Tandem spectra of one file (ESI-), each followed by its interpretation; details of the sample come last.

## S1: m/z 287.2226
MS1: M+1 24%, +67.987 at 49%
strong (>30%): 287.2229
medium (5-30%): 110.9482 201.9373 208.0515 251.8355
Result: Best ion formula, uncertain: C16H31O4-. Elutes at 992 s. Collision energy 25.

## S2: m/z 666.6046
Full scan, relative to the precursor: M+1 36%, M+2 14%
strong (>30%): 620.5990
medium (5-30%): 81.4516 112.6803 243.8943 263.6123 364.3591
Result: The ion is C41H80NO5-. Class: Sphingolipids. (p = 0.99). Elutes at 996 s. Collision energy 25.
Annotated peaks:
- 620.5990 = C40H78NO3- (CH2O2 lost)
- 364.3591 = C24H46NO-

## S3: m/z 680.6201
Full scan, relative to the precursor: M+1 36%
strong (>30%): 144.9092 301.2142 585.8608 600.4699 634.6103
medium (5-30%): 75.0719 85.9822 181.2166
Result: Best ion formula, uncertain: C42H82NO5-. Much of the strong signal is not assigned to this ion. Elutes at 998 s. Collision energy 25.

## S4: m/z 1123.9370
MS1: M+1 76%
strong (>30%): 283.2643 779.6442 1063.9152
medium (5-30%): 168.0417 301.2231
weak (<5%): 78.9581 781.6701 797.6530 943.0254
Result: Best ion formula, uncertain: C66H128N2O9P-. (p = 0.67). Elutes at 998 s. Collision energy 25.
Structure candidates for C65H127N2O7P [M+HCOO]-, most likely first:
- CCCCCCCCC=CCCCCCCCCCCCCCC(=O)NC(COP(=O)([O-])OCC[N+](C)(C)C)C(C=CCCCCCCCCCCCCC)OC(=O)CCCCCCCCCCCCCCCCC (11%)
- CCCCCCCCC=CCCCCCCCCCCCCCCCC(=O)NC(COP(=O)([O-])OCC[N+](C)(C)C)C(C=CCCCCCCCCCCC)OC(=O)CCCCCCCCCCCCCCCCC (8%)
- other (81%)
Annotated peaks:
- 1063.9152 = C64H124N2O7P- (C2H4O2 lost)
- 779.6442 = C46H88N2O5P-
- 283.2643 = C18H35O2-
- 168.0417 = C8H8O4-•
- 78.9581 = O3P-

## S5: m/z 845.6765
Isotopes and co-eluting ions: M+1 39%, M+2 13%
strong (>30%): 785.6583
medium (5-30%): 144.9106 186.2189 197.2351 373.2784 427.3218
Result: Best ion formula, uncertain: C47H94N2O8P-. Elutes at 998 s. Collision energy 25.

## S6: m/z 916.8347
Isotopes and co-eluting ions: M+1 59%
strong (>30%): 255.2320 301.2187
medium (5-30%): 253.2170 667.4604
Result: Best ion formula, uncertain: C58H110NO6-. A better scan would help confirm this. Elutes at 999 s. Collision energy 25.

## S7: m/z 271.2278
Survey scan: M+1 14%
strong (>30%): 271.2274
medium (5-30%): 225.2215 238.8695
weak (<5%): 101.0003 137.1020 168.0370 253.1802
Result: The ion is C16H31O3-. A better scan would help confirm this. Elutes at 1003 s. Collision energy 25.

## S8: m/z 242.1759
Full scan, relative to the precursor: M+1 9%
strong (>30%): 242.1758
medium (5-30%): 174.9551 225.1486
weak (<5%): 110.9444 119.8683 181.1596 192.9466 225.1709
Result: Best ion formula, uncertain: C13H24NO3-. A better scan would help confirm this. Elutes at 1003 s. Collision energy 25.

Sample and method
Acquired on: Thermo Q Exactive Plus Orbitrap
Study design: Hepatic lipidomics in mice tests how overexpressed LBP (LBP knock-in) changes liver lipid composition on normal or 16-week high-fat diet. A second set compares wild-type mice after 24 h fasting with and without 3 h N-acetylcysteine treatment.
This injection: run type: pooled QC; method: negative mode, reversed phase C18; material: Liver; chromatography: Reversed phase; ACQUITY UPLC CSH C18 (100 x 2.1mm,1.7um)
Title: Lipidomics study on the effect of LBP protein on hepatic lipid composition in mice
